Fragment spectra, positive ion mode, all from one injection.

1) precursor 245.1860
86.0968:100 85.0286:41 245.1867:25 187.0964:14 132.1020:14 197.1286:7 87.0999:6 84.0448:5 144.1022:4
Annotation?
Likely H-Ile-Leu-OH, CCC(C)C(N)C(=O)NC(CC(C)C)C(=O)O or a close isomer (C12H24N2O3, [M+H]+). Likely class: Carboxylic acids and derivatives. (p = 0.74). Retention 2.0 min.
Structure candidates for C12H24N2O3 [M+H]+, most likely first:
  Leucylleucine, CC(C)CC(N)C(=O)NC(CC(C)C)C(=O)O (0.30)
  H-Leu-Ile-OH, CCC(C)C(NC(=O)C(N)CC(C)C)C(=O)O (0.05)
  H-Ile-Leu-OH, CCC(C)C(N)C(=O)NC(CC(C)C)C(=O)O (0.04)
  Isoleucylisoleucine, CCC(C)C(N)C(=O)NC(C(=O)O)C(C)CC (0.03)
  something else (0.58)
Annotated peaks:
  m/z 84.0448 C4H6NO+
  m/z 85.0286 C4H5O2+
  m/z 86.0968 C5H12N+
  m/z 132.1020 C6H14NO2+
  m/z 144.1022 C7H14NO2+
  m/z 197.1286 C10H17N2O2+
  m/z 245.1867 C12H25N2O3+ (precursor)

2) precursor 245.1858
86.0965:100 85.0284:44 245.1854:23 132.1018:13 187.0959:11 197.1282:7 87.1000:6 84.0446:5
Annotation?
Likely H-Ile-Leu-OH, CCC(C)C(N)C(=O)NC(CC(C)C)C(=O)O or a close isomer (C12H24N2O3, [M+H]+). Likely class: Carboxylic acids and derivatives. (p = 0.74). Retention 2.1 min.
Structure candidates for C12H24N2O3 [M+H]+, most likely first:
  Leucylleucine, CC(C)CC(N)C(=O)NC(CC(C)C)C(=O)O (0.30)
  H-Leu-Ile-OH, CCC(C)C(NC(=O)C(N)CC(C)C)C(=O)O (0.05)
  H-Ile-Leu-OH, CCC(C)C(N)C(=O)NC(CC(C)C)C(=O)O (0.04)
  Isoleucylisoleucine, CCC(C)C(N)C(=O)NC(C(=O)O)C(C)CC (0.03)
  something else (0.58)
Annotated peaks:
  m/z 84.0446 C4H6NO+
  m/z 85.0284 C4H5O2+
  m/z 86.0965 C5H12N+
  m/z 132.1018 C6H14NO2+
  m/z 197.1282 C10H17N2O2+
  m/z 245.1854 C12H25N2O3+ (precursor)

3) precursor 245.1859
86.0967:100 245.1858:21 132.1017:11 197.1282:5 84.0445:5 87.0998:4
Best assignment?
Likely Leucylleucine, CC(C)CC(N)C(=O)NC(CC(C)C)C(=O)O or a close isomer (C12H24N2O3, [M+H]+). Likely class: Carboxylic acids and derivatives. (p = 0.79). Retention 2.6 min.
Structure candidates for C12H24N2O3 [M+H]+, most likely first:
  Leucylleucine, CC(C)CC(N)C(=O)NC(CC(C)C)C(=O)O (0.11)
  H-Leu-Ile-OH, CCC(C)C(NC(=O)C(N)CC(C)C)C(=O)O (0.11)
  H-Ile-Leu-OH, CCC(C)C(N)C(=O)NC(CC(C)C)C(=O)O (0.06)
  Isoleucylisoleucine, CCC(C)C(N)C(=O)NC(C(=O)O)C(C)CC (0.03)
  something else (0.69)
Annotated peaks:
  m/z 84.0445 C4H6NO+
  m/z 86.0967 C5H12N+
  m/z 132.1017 C6H14NO2+
  m/z 197.1282 C10H17N2O2+
  m/z 245.1858 C12H25N2O3+ (precursor)

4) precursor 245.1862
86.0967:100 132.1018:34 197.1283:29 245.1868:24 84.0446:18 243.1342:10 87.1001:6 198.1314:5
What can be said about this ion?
Likely Leucylleucine, CC(C)CC(N)C(=O)NC(CC(C)C)C(=O)O or a close isomer (C12H24N2O3, [M+H]+). Likely class: Carboxylic acids and derivatives. (p = 0.79). Retention 3.7 min.
Structure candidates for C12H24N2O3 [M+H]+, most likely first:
  Leucylleucine, CC(C)CC(N)C(=O)NC(CC(C)C)C(=O)O (0.20)
  H-Leu-Ile-OH, CCC(C)C(NC(=O)C(N)CC(C)C)C(=O)O (0.11)
  H-Ile-Leu-OH, CCC(C)C(N)C(=O)NC(CC(C)C)C(=O)O (0.06)
  Isoleucylisoleucine, CCC(C)C(N)C(=O)NC(C(=O)O)C(C)CC (0.03)
  something else (0.60)
Annotated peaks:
  m/z 84.0446 C4H6NO+
  m/z 86.0967 C5H12N+
  m/z 132.1018 C6H14NO2+
  m/z 197.1283 C10H17N2O2+
  m/z 245.1868 C12H25N2O3+ (precursor)

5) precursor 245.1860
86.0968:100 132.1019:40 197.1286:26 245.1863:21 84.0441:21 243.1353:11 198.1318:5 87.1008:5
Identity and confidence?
Likely Leucylleucine, CC(C)CC(N)C(=O)NC(CC(C)C)C(=O)O or a close isomer (C12H24N2O3, [M+H]+). Likely class: Carboxylic acids and derivatives. (p = 0.78). Retention 3.8 min.
Structure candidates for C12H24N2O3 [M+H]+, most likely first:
  Leucylleucine, CC(C)CC(N)C(=O)NC(CC(C)C)C(=O)O (0.20)
  H-Leu-Ile-OH, CCC(C)C(NC(=O)C(N)CC(C)C)C(=O)O (0.11)
  H-Ile-Leu-OH, CCC(C)C(N)C(=O)NC(CC(C)C)C(=O)O (0.06)
  Isoleucylisoleucine, CCC(C)C(N)C(=O)NC(C(=O)O)C(C)CC (0.03)
  something else (0.60)
Annotated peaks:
  m/z 84.0441 C4H6NO+
  m/z 86.0968 C5H12N+
  m/z 132.1019 C6H14NO2+
  m/z 197.1286 C10H17N2O2+
  m/z 245.1863 C12H25N2O3+ (precursor)

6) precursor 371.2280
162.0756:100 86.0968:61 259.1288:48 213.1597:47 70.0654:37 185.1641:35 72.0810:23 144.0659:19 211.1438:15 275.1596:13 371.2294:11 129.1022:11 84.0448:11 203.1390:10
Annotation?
Small ions: 144.0659 C6H10NO3+, 86.0968 C5H12N+, 84.0448 C4H6NO+, 72.0810 C4H10N+, 70.0654 C4H8N+. Often a marker: 86.0968 (leucine or isoleucine immonium), 70.0654 (proline immonium); isomers are possible. Formula candidates: C17H31N4O5+, score 0.14. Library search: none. Retention 4.1 min.

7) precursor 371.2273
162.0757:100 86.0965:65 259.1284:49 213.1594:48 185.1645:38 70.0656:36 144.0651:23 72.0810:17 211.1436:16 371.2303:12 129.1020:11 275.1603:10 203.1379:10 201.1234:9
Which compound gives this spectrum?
Small ions: 144.0651 C6H10NO3+, 86.0965 C5H12N+, 72.0810 C4H10N+, 70.0656 C4H8N+. Often a marker: 86.0965 (leucine or isoleucine immonium), 70.0656 (proline immonium); isomers are possible. Formula candidates: C17H31N4O5+, score 0.13. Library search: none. Retention 4.2 min.

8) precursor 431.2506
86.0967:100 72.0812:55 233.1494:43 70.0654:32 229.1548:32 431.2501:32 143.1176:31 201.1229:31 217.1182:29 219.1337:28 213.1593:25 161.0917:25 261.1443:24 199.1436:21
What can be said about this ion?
C19H35N4O7+; most likely C19H34N4O7 as [M+H]+. No structure assigned. Likely class: Polypeptides. A better scan would help confirm this. (p = 0.84). Retention 4.3 min.
Annotated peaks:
  m/z 70.0654 C4H8N+
  m/z 72.0812 C4H10N+
  m/z 86.0967 C5H12N+
  m/z 143.1176 C7H15N2O+
  m/z 161.0917 C6H13N2O3+
  m/z 199.1436 C10H19N2O2+
  m/z 201.1229 C9H17N2O3+
  m/z 213.1593 C11H21N2O2+
  m/z 217.1182 C9H17N2O4+
  m/z 219.1337 C9H19N2O4+
  m/z 229.1548 C11H21N2O3+
  m/z 233.1494 C10H21N2O4+
  m/z 261.1443 C11H21N2O5+
  m/z 431.2501 C19H35N4O7+ (precursor)

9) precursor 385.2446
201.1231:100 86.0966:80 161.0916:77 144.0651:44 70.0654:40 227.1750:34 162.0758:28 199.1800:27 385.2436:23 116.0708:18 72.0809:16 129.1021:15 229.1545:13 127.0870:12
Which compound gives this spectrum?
Best ion formula, uncertain: C18H33N4O5+. A better scan would help confirm this. (p = 0.88). Retention 4.3 min.
Annotated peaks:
  m/z 70.0654 C4H8N+
  m/z 72.0809 C4H10N+
  m/z 86.0966 C5H12N+
  m/z 116.0708 C5H10NO2+
  m/z 127.0870 C6H11N2O+
  m/z 129.1021 C6H13N2O+
  m/z 144.0651 C6H10NO3+
  m/z 161.0916 C6H13N2O3+
  m/z 162.0758 C6H12NO4+
  m/z 199.1800 C11H23N2O+
  m/z 201.1231 C9H17N2O3+
  m/z 227.1750 C12H23N2O2+
  m/z 229.1545 C11H21N2O3+
  m/z 385.2436 C18H33N4O5+ (precursor)

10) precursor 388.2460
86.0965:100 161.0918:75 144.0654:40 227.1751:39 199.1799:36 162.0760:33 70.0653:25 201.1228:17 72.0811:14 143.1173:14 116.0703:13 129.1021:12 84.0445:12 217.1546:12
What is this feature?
Best ion formula, uncertain: C18H34N3O6+. (p = 0.57). Retention 4.4 min.
Annotated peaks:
  m/z 70.0653 C4H8N+
  m/z 72.0811 C4H10N+
  m/z 84.0445 C4H6NO+
  m/z 86.0965 C5H12N+
  m/z 116.0703 C5H10NO2+
  m/z 129.1021 C6H13N2O+
  m/z 143.1173 C7H15N2O+
  m/z 144.0654 C6H10NO3+
  m/z 161.0918 C6H13N2O3+
  m/z 162.0760 C6H12NO4+
  m/z 199.1799 C11H23N2O+
  m/z 201.1228 C9H17N2O3+
  m/z 217.1546 C10H21N2O3+
  m/z 227.1751 C12H23N2O2+

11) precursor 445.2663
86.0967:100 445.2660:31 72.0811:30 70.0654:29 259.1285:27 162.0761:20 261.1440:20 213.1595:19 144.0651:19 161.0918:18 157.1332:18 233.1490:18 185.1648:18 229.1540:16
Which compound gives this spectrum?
Small ions: 144.0651 C6H10NO3+, 86.0967 C5H12N+, 72.0811 C4H10N+, 70.0654 C4H8N+. Often a marker: 86.0967 (leucine or isoleucine immonium), 70.0654 (proline immonium); isomers are possible. No formula scored well. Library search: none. Retention 4.4 min.

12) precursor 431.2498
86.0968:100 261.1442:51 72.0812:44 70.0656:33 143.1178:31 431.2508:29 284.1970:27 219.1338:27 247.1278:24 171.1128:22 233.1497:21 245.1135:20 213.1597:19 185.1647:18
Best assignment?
Best ion formula, uncertain: C19H35N4O7+. (p = 0.58). Retention 4.5 min.
Annotated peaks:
  m/z 70.0656 C4H8N+
  m/z 72.0812 C4H10N+
  m/z 86.0968 C5H12N+
  m/z 143.1178 C7H15N2O+
  m/z 171.1128 C8H15N2O2+
  m/z 185.1647 C10H21N2O+
  m/z 213.1597 C11H21N2O2+
  m/z 219.1338 C9H19N2O4+
  m/z 233.1497 C10H21N2O4+
  m/z 245.1135 C10H17N2O5+
  m/z 247.1278 C10H19N2O5+
  m/z 261.1442 C11H21N2O5+
  m/z 284.1970 C14H26N3O3+
  m/z 431.2508 C19H35N4O7+ (precursor)

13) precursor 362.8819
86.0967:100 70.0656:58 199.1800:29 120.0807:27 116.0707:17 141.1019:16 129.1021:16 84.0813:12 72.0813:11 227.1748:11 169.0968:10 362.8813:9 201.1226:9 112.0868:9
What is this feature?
Small ions: 120.0807 C8H10N+, 116.0707 C5H10NO2+, 86.0967 C5H12N+, 84.0813 C5H10N+, 72.0813 C4H10N+, 70.0656 C4H8N+. Often a marker: 120.0807 (phenylalanine immonium), 86.0967 (leucine or isoleucine immonium), 70.0656 (proline immonium); isomers are possible. No formula scored well. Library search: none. Retention 4.5 min.

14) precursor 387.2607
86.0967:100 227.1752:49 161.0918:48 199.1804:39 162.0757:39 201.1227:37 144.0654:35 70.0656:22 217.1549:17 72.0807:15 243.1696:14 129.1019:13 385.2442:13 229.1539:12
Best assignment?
Small ions: 144.0654 C6H10NO3+, 86.0967 C5H12N+, 72.0807 C4H10N+, 70.0656 C4H8N+. Often a marker: 86.0967 (leucine or isoleucine immonium), 70.0656 (proline immonium); isomers are possible. No formula scored well. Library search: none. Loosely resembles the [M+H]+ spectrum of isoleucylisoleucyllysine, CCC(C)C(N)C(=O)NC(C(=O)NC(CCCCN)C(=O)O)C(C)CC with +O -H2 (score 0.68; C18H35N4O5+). Retention 4.5 min.

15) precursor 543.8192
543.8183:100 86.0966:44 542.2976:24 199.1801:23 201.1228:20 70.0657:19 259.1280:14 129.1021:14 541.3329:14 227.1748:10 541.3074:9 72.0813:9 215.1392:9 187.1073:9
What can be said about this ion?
Small ions: 86.0966 C5H12N+, 72.0813 C4H10N+, 70.0657 C4H8N+. Often a marker: 86.0966 (leucine or isoleucine immonium), 70.0657 (proline immonium); isomers are possible. No formula scored well. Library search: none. Retention 4.5 min.

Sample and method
Sample origin: Melophlus (sponge)
Run details: setting: Guam; method: C18 reversed phase, positive ESI, Bruker ImpactII Qq-TOF; extract: dichloromethane-methanol (1:1); material: frozen sponge tissue
Title: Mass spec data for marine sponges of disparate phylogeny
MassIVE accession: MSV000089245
